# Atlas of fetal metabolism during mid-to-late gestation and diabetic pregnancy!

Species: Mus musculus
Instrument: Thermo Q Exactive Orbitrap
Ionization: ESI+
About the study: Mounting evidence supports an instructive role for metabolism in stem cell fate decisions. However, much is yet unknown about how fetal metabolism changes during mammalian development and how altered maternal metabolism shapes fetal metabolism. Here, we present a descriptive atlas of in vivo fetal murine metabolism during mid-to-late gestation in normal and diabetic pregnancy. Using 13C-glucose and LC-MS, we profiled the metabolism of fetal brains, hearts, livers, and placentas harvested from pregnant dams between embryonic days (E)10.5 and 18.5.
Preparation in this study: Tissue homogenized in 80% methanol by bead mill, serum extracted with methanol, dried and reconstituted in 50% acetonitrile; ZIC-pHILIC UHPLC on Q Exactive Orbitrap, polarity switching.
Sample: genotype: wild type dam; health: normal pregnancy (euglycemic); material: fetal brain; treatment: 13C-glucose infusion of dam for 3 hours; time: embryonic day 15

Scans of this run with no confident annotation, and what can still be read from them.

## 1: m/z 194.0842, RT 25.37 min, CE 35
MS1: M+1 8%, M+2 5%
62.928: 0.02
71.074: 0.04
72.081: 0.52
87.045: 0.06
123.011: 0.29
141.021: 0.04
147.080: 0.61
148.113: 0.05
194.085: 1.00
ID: C7H16NO3S+; most likely C7H17NO4S as [M+H-H2O]+. No structure assigned. This scan alone may not settle the call. Estimated probability 0.71.
Candidates for C7H17NO4S [M+H-H2O]+, with the chance of each: 3-[2-hydroxypropyl(methyl)amino]propane-1-sulfonic acid, CC(O)CN(C)CCCS(=O)(=O)O: 0.32; other: 0.68
Peaks: 72.081 C4H10N+; 87.045 C4H7O2+; 123.011 C3H7O3S+ loss of C4H9N; 194.085 C7H16NO3S+ (precursor)

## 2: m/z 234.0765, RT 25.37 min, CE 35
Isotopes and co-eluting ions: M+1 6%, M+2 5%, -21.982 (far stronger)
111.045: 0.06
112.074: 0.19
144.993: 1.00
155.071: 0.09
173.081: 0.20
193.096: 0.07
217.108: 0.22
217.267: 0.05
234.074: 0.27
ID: [M+Na]+ of C7H17NO4S; best candidate, uncertain: C[N+](C)(CCO)CCCS(=O)(=O)[O-]. Likely class: Organic sulfonic acids and derivatives. Estimated probability 0.59.
Candidates for C7H17NO4S [M+Na]+, with the chance of each: C[N+](C)(CCO)CCCS(=O)(=O)[O-]: 0.59; other: 0.41
Peaks: 111.045 C6H7O2+; 112.074 C4H11NNaO+; 144.993 C3H6NaO3S+ loss of C4H11NO; 234.074 C7H17NNaO4S+ (precursor)

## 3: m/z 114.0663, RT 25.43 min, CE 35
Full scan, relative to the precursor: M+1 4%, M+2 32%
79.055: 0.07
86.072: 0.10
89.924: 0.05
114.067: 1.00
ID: Tentative composition C4H8N3O+.

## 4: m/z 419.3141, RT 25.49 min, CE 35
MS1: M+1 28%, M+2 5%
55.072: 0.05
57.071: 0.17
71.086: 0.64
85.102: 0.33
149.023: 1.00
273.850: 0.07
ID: Candidate ion formulas, none certain: C26H43O4+ (score 0.87, explains 73%). If C26H43O4+: peaks explained: 149.023 C8H5O3+, 85.102 C6H13+, 71.086 C5H11+, 57.071 C4H9+. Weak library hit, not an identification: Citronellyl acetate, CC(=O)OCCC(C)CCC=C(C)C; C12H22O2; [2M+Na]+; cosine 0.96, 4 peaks.

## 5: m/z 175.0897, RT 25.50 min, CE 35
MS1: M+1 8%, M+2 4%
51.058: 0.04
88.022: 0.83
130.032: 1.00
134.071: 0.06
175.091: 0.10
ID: C7H15N2OS+; most likely C7H14N2OS as [M+H]+. No structure assigned. This scan alone may not settle the call. Estimated probability 0.73.
Candidates for C7H14N2OS [M+H]+, with the chance of each: N,N-dimethylmorpholine-4-carbothioamide, CN(C)C(=S)N1CCOCC1: 0.29; 1,1,3-trimethyl-3-(2-oxopropyl)thiourea, CC(=O)CN(C)C(=S)N(C)C: 0.04; other: 0.67
Peaks: 88.022 C3H6NS+ loss of C4H9NO; 130.032 C5H8NOS+ loss of C2H7N; 175.091 C7H15N2OS+ (precursor)

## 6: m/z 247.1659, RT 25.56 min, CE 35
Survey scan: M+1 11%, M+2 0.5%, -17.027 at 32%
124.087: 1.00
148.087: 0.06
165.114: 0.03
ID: Tentative composition C12H19N6+. Estimated probability 0.74.
Peaks: 124.087 C6H10N3+; 148.087 C8H10N3+ loss of C4H9N3

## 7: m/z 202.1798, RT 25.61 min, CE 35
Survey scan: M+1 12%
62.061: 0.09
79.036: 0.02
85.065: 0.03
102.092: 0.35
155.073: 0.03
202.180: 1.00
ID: [M+H]+ of C11H23NO2, probably 4-Hydroxy-1-(2-hydroxyethyl)-2,2,6,6-tetramethylpiperidine, CC1(C)CC(O)CC(C)(C)N1CCO. Likely class: Piperidines. Estimated probability 0.78.
Candidates for C11H23NO2 [M+H]+, with the chance of each: 4-Hydroxy-1-(2-hydroxyethyl)-2,2,6,6-tetramethylpiperidine, CC1(C)CC(O)CC(C)(C)N1CCO: 0.78; 1-(2-hydroxyethyl)-2,2,5,6-tetramethylpiperidin-4-ol, CC1C(O)CC(C)(C)N(CCO)C1C: 0.04; 1-(2-hydroxyethyl)-2,2,5,5-tetramethylpiperidin-4-ol, CC1(C)CN(CCO)C(C)(C)CC1O: 0.04; other: 0.14
Peaks: 62.061 C2H8NO+; 85.065 C5H9O+; 102.092 C5H12NO+; 202.180 C11H24NO2+ (precursor)

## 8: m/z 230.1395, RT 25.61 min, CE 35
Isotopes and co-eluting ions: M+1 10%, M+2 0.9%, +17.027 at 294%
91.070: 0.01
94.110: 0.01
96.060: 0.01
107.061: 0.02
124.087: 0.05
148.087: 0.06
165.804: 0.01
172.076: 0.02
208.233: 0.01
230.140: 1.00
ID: The ion is C12H16N5+. This scan alone may not settle the call. Estimated probability 0.95.
Peaks: 107.061 C6H7N2+; 124.087 C6H10N3+; 148.087 C8H10N3+ loss of C4H6N2; 230.140 C12H16N5+ (precursor)
